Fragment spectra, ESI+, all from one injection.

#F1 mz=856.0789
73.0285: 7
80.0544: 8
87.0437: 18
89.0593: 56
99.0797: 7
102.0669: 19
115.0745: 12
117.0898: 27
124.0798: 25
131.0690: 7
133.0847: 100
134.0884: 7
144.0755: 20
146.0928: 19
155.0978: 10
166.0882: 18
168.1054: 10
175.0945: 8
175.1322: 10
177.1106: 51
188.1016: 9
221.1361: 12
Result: Fragments with one fitting formula: 144.0755 C5H10N3O2+, 89.0593 C4H9O2+, 87.0437 C4H7O2+, 73.0285 C3H5O2+. Possible markers: 89.0593 (polyethylene glycol unit). No formula scored well. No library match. RT 7.9 min.

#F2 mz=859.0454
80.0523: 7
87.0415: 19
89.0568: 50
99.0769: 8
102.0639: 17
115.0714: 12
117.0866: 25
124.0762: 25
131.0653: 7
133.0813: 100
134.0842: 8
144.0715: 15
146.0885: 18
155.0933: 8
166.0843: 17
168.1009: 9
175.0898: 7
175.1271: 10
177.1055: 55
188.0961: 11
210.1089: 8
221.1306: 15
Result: No formula scored well. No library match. RT 8.0 min.

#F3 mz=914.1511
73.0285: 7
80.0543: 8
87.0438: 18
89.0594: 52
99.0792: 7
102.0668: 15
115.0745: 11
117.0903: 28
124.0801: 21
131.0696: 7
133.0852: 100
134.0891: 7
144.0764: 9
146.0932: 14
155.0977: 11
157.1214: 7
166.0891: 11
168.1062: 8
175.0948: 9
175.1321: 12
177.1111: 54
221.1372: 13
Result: Fragments with one fitting formula: 89.0594 C4H9O2+, 87.0438 C4H7O2+, 73.0285 C3H5O2+. Possible markers: 89.0594 (polyethylene glycol unit). No formula scored well. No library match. RT 8.0 min.

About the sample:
Organism: Homo sapiens
Mass spectrometer: maXis
Run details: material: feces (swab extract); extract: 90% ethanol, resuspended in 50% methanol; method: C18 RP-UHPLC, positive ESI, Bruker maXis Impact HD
Title: feeding study
Tags: human, fecal, swab wash test
